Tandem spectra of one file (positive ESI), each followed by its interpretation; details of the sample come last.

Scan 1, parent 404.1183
93.0691   0.033
117.0335   0.087 (C8H5O+)
126.9724   0.028
133.0511   0.026
135.0435   0.028
145.0265   0.180
146.0336   0.043
147.1208   0.028
149.0638   0.054
150.9942   0.030
159.0970   0.022
177.0539   1.000 (C10H9O3+ feruloyl acylium)
178.0554   0.116
182.0782   0.023
187.1468   0.023
202.0264   0.021
209.0757   0.024
227.0896   0.082 (C11H15O5+)
231.0498   0.021
243.0409   0.025
331.0167   0.031
359.1936   0.046
Identity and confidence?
Likely O-Feruloylgalactaric acid, COc1cc(C=CC(=O)OC(C(=O)O)C(O)C(O)C(O)C(=O)O)ccc1O (C16H18O11, [M+NH4]+). Eluted at 112 s.
Candidates for C16H18O11 [M+NH4]+, with the chance of each: O-Feruloylgalactaric acid, COc1cc(C=CC(=O)OC(C(=O)O)C(O)C(O)C(O)C(=O)O)ccc1O, p=0.78; none of these, p=0.22

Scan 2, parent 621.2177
133.0270   0.101 (C8H5O2+)
137.0605   0.119 (C8H9O2+)
145.0301   0.048
147.0439   0.088 (C9H7O2+)
162.0669   0.071
175.0400   0.130 (C10H7O3+)
177.0544   0.205 (C10H9O3+)
179.0708   0.087 (C10H11O3+)
201.0556   0.424 (C12H9O3+)
202.0581   0.050
262.0684   0.051
293.0792   0.082 (C18H13O4+)
305.0770   0.084
317.0658   0.059 (C16H13O7+)
325.1067   0.311 (C19H17O5+)
326.1129   0.084
337.1058   0.195 (C20H17O5+)
355.1185   1.000 (C20H19O6+)
356.1218   0.184
357.1212   0.071
499.1621   0.071 (C26H27O10+)
517.1714   0.153 (C26H29O11+)
Which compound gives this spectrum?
Tentatively COc1cc(C2Oc3c(OC)cc(C=CC(=O)OCC4OC(OC(C)(C)C(=O)O)C(O)C(O)C4O)cc3C2CO)ccc1O or a related isomer (C30H36O14, [M+H]+). Eluted at 171 s.
Candidates for C30H36O14 [M+H]+, with the chance of each: COc1cc(C2Oc3c(OC)cc(C=CC(=O)OCC4OC(OC(C)(C)C(=O)O)C(O)C(O)C4O)cc3C2CO)ccc1O, p=0.56; none of these, p=0.44

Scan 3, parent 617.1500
248.9231   0.036
265.9455   0.043
337.0753   0.047
403.0786   0.043 (C21H16NaO7+)
421.0934   0.046
439.1109   0.063 (C16H23O14+)
457.0481   0.050
457.1159   0.070
479.0917   0.062 (C23H20NaO10+)
497.1045   0.085
509.0999   0.040
527.1094   0.080
539.1175   0.041
581.1215   0.073
589.3654   0.037
596.1245   0.046
599.1401   0.353 (C27H28NaO14+)
600.1413   0.061
601.1467   0.039
614.1439   0.075
615.1478   0.043
617.1537   1.000
Best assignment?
Tentative composition C27H30NaO15+. Eluted at 123 s.
Candidates for C27H30O15 [M+Na]+, with the chance of each: Vicenin 2, O=c1cc(-c2ccc(O)cc2)oc2c(C3OC(CO)C(O)C(O)C3O)c(O)c(C3OC(CO)C(O)C(O)C3O)c(O)c12, p=0.10; O=c1c(-c2ccc(O)cc2)coc2c(C3OC(CO)C(O)C(O)C3O)c(O)c(C3OC(CO)C(O)C(O)C3O)c(O)c12, p=0.05; none of these, p=0.85

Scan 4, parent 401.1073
95.0874   0.094
98.9755   0.063
127.0372   0.063
145.0269   0.443
146.0234   0.078
151.1128   0.066 (C10H15O+)
175.0400   0.089 (C10H7O3+)
177.0555   1.000 (C10H9O3+)
178.0094   0.061
178.0598   0.114
207.0618   0.137
208.1456   0.066
236.9127   0.073
241.0290   0.066
283.1992   0.096
317.0858   0.078 (C13H17O9+)
318.0214   0.068
324.9224   0.076
343.8709   0.061
358.0095   0.127
358.1531   0.063
393.7990   0.066
Annotation?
Tentative composition C17H21O11+. Eluted at 121 s.
Candidates for C17H20O11 [M+H]+, with the chance of each: COc1cc(C=CC(=O)OC(C(=O)O)C(O)C(OC)C(O)C(=O)O)ccc1O, p=0.17; none of these, p=0.83

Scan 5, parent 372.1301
85.0299   0.197 (C4H5O2+)
87.0074   0.155 (C3H3O3+)
105.0141   0.176
106.0292   0.318 (C6H4NO+)
124.0393   0.632 (C6H6NO2+)
132.0906   0.117
138.0919   0.125 (C8H12NO+)
177.0394   0.125 (C6H9O6+)
189.0433   0.134
205.0087   0.130
213.0613   0.117 (C6H13O8+)
248.9915   0.125
250.0696   0.548 (C12H12NO5+)
256.0569   0.100
268.0816   1.000 (C12H14NO6+)
285.0253   0.117 (C11H9O9+)
286.0902   0.146 (C12H16NO7+)
290.0706   0.117
327.1563   0.260
331.1479   0.172
334.0397   0.121
372.1308   0.711 (C16H22NO9+ (precursor))
What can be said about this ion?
Likely formula C16H21NO9 ([M+H]+, ion C16H22NO9+). A better scan would help confirm this. Eluted at 110 s.
Candidates for C16H21NO9 [M+H]+, with the chance of each: CC(C)(OC1OC(COC(=O)c2cccnc2)C(O)C(O)C1O)C(=O)O (in silico), p=0.11; none of these, p=0.89

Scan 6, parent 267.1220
129.0668   0.060
137.0930   0.054
143.0475   0.056
144.0655   0.058
145.0668   0.205
146.0732   0.081
155.0635   0.056
158.9755   0.048
159.0797   0.087 (C11H11O+)
161.0606   0.064 (C10H9O2+)
163.0818   0.056
170.0730   0.060
176.0798   0.058
181.0497   0.054 (C9H9O4+)
201.0595   0.066
204.0331   0.054
204.9943   0.076
231.1056   0.129
247.0951   0.072
249.0785   0.066
249.1109   1.000 (C14H17O4+)
250.1213   0.076
What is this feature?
Likely formula C14H18O5 ([M+H]+, ion C14H19O5+). Eluted at 144 s.

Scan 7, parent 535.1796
137.0597   0.535 (C8H9O2+)
162.0603   0.133
177.0533   0.509 (C10H9O3+)
179.9736   0.122
180.0557   0.148
201.0546   0.746 (C12H9O3+)
207.0621   0.188
219.0697   0.203
229.0900   0.136 (C7H17O8+)
259.0967   0.240 (C15H15O4+)
260.1048   0.170
282.0830   0.133
305.0851   0.144 (C12H17O9+)
307.0908   0.188
310.0826   0.125
325.1092   0.140 (C19H17O5+)
355.1179   1.000 (C20H19O6+)
356.1182   0.240
421.0477   0.140
421.1538   0.151
437.2988   0.129
517.1626   0.170
What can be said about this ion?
Tentative composition C26H31O12+. Eluted at 138 s.
Candidates for C26H30O12 [M+H]+, with the chance of each: Aegineoside, COc1cc(C2Oc3c(OC)cc(C=CC(=O)O)cc3C2CO)ccc1OC1OC(CO)C(O)C(O)C1O, p=0.15; COc1cc(C2Oc3c(O)cc(C=CC(CO)COC4OC(CO)C(O)C(O)C4O)cc3C2=O)ccc1O, p=0.03; none of these, p=0.82

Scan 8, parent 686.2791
121.0687   0.085
145.0287   0.090 (C9H5O2+)
146.0323   0.046
149.0610   0.084 (C9H9O2+)
152.1053   0.154
173.0627   0.046
175.0365   0.078
177.0547   0.691 (C10H9O3+)
178.0592   0.146
179.0699   0.059 (C10H11O3+)
207.0649   0.246 (C11H11O4+)
325.1047   0.083 (C19H17O5+)
338.1016   0.056 (C19H16NO5+)
339.1079   0.060 (C16H19O8+)
355.1161   0.072 (C20H19O6+)
361.0928   0.089 (C18H17O8+)
373.1297   0.065 (C20H21O7+)
489.2090   0.099
490.2147   0.061
637.1245   0.050
668.2588   0.050
686.2809   1.000 (C35H44NO13+ (precursor))
What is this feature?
Tentative composition C35H44NO13+. A better scan would help confirm this. Eluted at 150 s.

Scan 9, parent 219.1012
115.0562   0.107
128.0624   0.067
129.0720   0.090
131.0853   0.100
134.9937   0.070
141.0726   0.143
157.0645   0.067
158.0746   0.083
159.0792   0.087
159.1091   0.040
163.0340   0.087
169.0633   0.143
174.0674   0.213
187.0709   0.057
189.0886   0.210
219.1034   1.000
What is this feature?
Composition C13H15O3+; not identified further. Eluted at 163 s.

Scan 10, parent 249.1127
93.0698   0.038 (C7H9+)
109.0995   0.033
128.0627   0.082
129.0705   0.036 (C10H9+)
133.0642   0.063 (C9H9O+)
142.0804   0.038
149.0172   0.042
159.0790   0.079 (C11H11O+)
170.0728   0.039
173.0143   0.042
173.0603   0.115 (C11H9O2+)
187.0758   0.101 (C12H11O2+)
188.0757   0.045
189.0915   0.045 (C12H13O2+)
198.0649   0.049
200.0788   0.035
203.0706   0.043 (C12H11O3+)
205.0863   0.038 (C12H13O3+)
216.0822   0.049
221.0265   0.038
238.0832   0.134
249.1128   1.000 (C14H17O4+ (precursor))
Which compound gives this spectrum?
Tentative composition C14H17O4+. Eluted at 161 s.

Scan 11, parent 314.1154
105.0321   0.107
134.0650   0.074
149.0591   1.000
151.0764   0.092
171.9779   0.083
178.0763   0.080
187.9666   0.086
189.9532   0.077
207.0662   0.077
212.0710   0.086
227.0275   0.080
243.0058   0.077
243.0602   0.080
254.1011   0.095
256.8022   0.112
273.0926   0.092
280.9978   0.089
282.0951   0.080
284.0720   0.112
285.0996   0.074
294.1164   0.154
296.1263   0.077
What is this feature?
Formula candidates: C14H21NO5P+, score 0.26; C21H16NO2+, score 0.09. Eluted at 165 s.

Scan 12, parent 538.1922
122.0355   0.202
127.0446   0.246
137.0598   0.177 (C8H9O2+)
150.0607   0.185
152.0678   0.436
161.0661   0.198
170.0798   0.456 (C8H12NO3+)
177.0518   0.202
207.0669   0.601 (C11H11O4+)
247.9286   0.185
282.0717   0.234
325.1044   0.423 (C19H17O5+)
355.1191   0.863 (C20H19O6+)
356.1245   0.210
498.4948   0.246
507.4992   0.177
510.0194   0.185
518.1861   0.202
518.2227   0.194
520.1784   0.282 (C25H30NO11+)
536.2137   0.254
538.1944   1.000 (C25H32NO12+ (precursor))
Best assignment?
Likely formula C25H31NO12 ([M+H]+, ion C25H32NO12+). A better scan would help confirm this. Eluted at 136 s.
Candidates for C25H31NO12 [M+H]+, with the chance of each: COc1cc(C=CC(=O)OCC2OC(OCc3cnc(C)c(O)c3CO)C(O)C(O)C2O)cc(OC)c1O (in silico), p=0.16; none of these, p=0.84

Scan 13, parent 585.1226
120.0455   0.043
145.0297   0.193 (C9H5O2+)
147.0430   0.072
177.0538   0.361
178.0573   0.107
179.0556   0.049
189.0900   0.063
194.0194   0.039
199.0357   0.195 (C10H8NaO3+)
207.0642   0.072
217.0484   0.063
227.0777   0.049 (C7H15O8+)
233.0257   0.253 (C6H10NaO8+)
263.0849   0.039
337.1099   0.065
354.1127   0.080
371.1836   0.039
391.0630   0.056
409.0212   0.048
409.0736   0.269
501.2202   0.049
585.1230   1.000 (C26H26NaO14+ (precursor))
Best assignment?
Likely formula C26H26O14 ([M+Na]+, ion C26H26NaO14+). A better scan would help confirm this. Eluted at 155 s.
Candidates for C26H26O14 [M+Na]+, with the chance of each: COc1cc(C=CC(=O)OC(C(=O)O)C(O)C(OC(=O)C=Cc2ccc(O)c(OC)c2)C(O)C(=O)O)ccc1O, p=0.17; COc1cc(C=CC(=O)OC(C(=O)O)C(O)C(O)C(OC(=O)C=Cc2ccc(O)c(OC)c2)C(=O)O)ccc1O (in silico), p=0.10; none of these, p=0.73

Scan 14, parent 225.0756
117.0342   0.131 (C8H5O+)
119.0521   0.163
137.9603   0.093
147.0209   0.086
159.9689   0.166
163.9464   0.135
164.1478   0.131
166.1116   0.076
167.0715   0.083 (C9H11O3+)
170.9969   0.059
175.0388   0.529 (C10H7O3+)
177.0383   0.118
178.1525   0.066
183.0597   0.073
184.0688   0.052
192.0412   0.356
202.0163   0.086
207.0654   1.000 (C11H11O4+)
207.1197   0.080
209.0823   0.066
210.9369   0.069
225.0761   0.208 (C11H13O5+ (precursor))
What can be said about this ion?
Tentatively Sinapic acid, COc1cc(C=CC(=O)O)cc(OC)c1O or a related isomer (C11H12O5, [M+H]+). Eluted at 117 s.
Candidates for C11H12O5 [M+H]+, with the chance of each: Sinapic acid, COc1cc(C=CC(=O)O)cc(OC)c1O, p=0.43; 3-(3-hydroxy-4,5-dimethoxyphenyl)prop-2-enoic acid, COc1cc(C=CC(=O)O)cc(O)c1OC, p=0.07; 3-(2-hydroxy-3,4-dimethoxyphenyl)prop-2-enoic acid, COc1ccc(C=CC(=O)O)c(O)c1OC, p=0.03; none of these, p=0.47

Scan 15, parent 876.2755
145.0586   0.142
159.0288   0.111 (C6H7O5+)
177.0526   0.335
179.0384   0.119
195.0293   0.165 (C9H7O5+)
231.0500   0.097 (C9H11O7+)
303.0879   1.000 (C16H15O6+)
304.0889   0.162
305.0809   0.097 (C19H13O4+)
307.1112   0.131 (C23H15O+)
345.1021   0.284 (C11H21O12+)
353.1027   0.168 (C20H17O6+)
369.0935   0.136
372.0982   0.108
423.0946   0.116
429.1057   0.134
551.1384   0.224 (C25H27O14+)
617.1528   0.114 (C22H33O20+)
680.2003   0.114
697.1950   0.116 (C31H37O18+)
735.1546   0.102
872.2252   0.114
Annotation?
Tentative composition C37H50NO23+. Eluted at 157 s.

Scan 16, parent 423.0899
100.9173   0.099
145.0287   0.124 (C9H5O2+)
145.0492   0.136 (C6H9O4+)
147.0430   0.461
149.0571   0.192 (C7H10NaO2+)
160.0451   0.065
165.0073   0.087
177.0535   0.384
199.0361   0.170 (C10H8NaO3+)
210.9246   0.074
229.0301   0.155
235.0174   0.099
247.0426   0.514
248.0481   0.096
262.1079   0.130
270.0471   0.068
289.1815   0.096
307.1852   0.071
309.0657   0.077
342.2539   0.068
401.0136   0.074
423.0916   1.000 (C17H20NaO11+ (precursor))
Which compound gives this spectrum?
Likely formula C17H20O11 ([M+Na]+, ion C17H20NaO11+). Eluted at 116 s.
Candidates for C17H20O11 [M+Na]+, with the chance of each: COc1cc(C=CC(=O)OC(C(=O)O)C(O)C(OC)C(O)C(=O)O)ccc1O, p=0.37; none of these, p=0.63

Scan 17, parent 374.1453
85.0278   0.090 (C4H5O2+)
145.0308   0.088
146.0353   0.055
149.0572   0.053
151.0777   0.055
177.0547   0.916 (C10H9O3+)
178.0551   0.053
181.0489   0.053 (C9H9O4+)
186.0589   0.065
187.0309   0.057
195.0656   1.000 (C10H11O4+)
196.0071   0.067 (C4H6NO8+)
196.0594   0.096 (C9H10NO4+)
205.1239   0.059 (C13H17O2+)
212.0947   0.071
216.7594   0.086
239.1028   0.075
242.0019   0.059
286.9608   0.067
297.1169   0.076 (C11H21O9+)
327.1555   0.208
372.1792   0.055
Which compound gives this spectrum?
Likely formula C16H20O9 ([M+NH4]+, ion C16H24NO9+). Eluted at 113 s.

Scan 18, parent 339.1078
82.0396   0.051
91.0544   0.627 (C7H7+)
107.0884   0.065
109.0251   0.059
113.0253   0.057
121.0641   0.086 (C8H9O+)
127.0392   0.833 (C6H7O3+)
145.0652   0.063 (C10H9O+)
147.0194   0.051
176.8672   0.059
177.0110   0.071
226.0033   0.065
231.0472   0.141
232.0458   0.069
233.0861   0.053
269.0127   0.061
281.0709   0.071
318.0664   0.069
321.0845   0.096
328.1038   0.053
337.0699   0.112
337.1058   1.000
What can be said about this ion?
Composition C16H19O8+; not identified further. A better scan would help confirm this. Eluted at 143 s.
Candidates for C16H20O9 [M+H-H2O]+, with the chance of each: O=C(O)CC(=O)OCC1OC(OCc2ccccc2)C(O)C(O)C1O, p=0.30; none of these, p=0.70

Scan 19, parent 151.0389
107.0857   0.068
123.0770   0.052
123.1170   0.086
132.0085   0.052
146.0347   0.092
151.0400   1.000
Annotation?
Likely formula C8H6O3 ([M+H]+, ion C8H7O3+). Eluted at 150 s.

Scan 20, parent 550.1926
119.0518   0.288
147.0458   0.283
151.0759   0.215 (C9H11O2+)
167.0712   0.185 (C9H11O3+)
175.0401   0.620 (C10H7O3+)
177.0561   0.483 (C10H9O3+)
205.0484   0.883 (C11H9O4+)
206.0548   0.171
207.0671   1.000
208.0670   0.400
314.0759   0.185
334.0867   0.195
337.1077   0.195 (C20H17O5+)
339.1253   0.176
343.0815   0.190 (C18H15O7+)
352.0982   0.302
353.0979   0.200
355.1216   0.229 (C13H23O11+)
385.1254   0.351 (C21H21O7+)
409.0897   0.190
433.1113   0.190 (C21H21O10+)
519.5069   0.171
Annotation?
Tentative composition C26H32NO12+. Eluted at 168 s.

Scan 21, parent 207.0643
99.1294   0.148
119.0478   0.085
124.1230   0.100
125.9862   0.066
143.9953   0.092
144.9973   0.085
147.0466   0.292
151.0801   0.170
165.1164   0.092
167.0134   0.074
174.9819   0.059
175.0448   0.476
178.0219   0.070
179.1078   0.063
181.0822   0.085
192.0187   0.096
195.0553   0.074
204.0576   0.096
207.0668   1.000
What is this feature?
Composition C11H11O4+; not identified further. A better scan would help confirm this. Eluted at 117 s.

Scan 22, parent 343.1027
85.0314   0.063
97.0285   0.065 (C5H5O2+)
123.0089   0.048
140.0467   0.078
145.0564   0.040
147.9312   0.044
153.0515   0.063
155.0658   0.056
165.0708   0.049 (C13H9+)
173.0746   0.049
181.0504   1.000 (C9H9O4+)
182.0537   0.067
183.1282   0.052
187.0817   0.043
194.0932   0.055
199.0576   0.049
232.0533   0.043
232.7570   0.041
324.0049   0.043
325.0902   0.059 (C15H17O8+)
334.0602   0.142
343.0993   0.138 (C15H19O9+ (precursor))
What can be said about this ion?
Likely formula C15H18O9 ([M+H]+, ion C15H19O9+). Eluted at 152 s.

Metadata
Species: Citrus sinensis
MS platform: maXis 4G
Preparation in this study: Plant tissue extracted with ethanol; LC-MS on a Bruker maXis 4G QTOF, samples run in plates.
Sample: health: Sick; strain: Hamlin; material: Budwood; genotype: rootstock: Swingle; hlb disease rating: 3
Dataset: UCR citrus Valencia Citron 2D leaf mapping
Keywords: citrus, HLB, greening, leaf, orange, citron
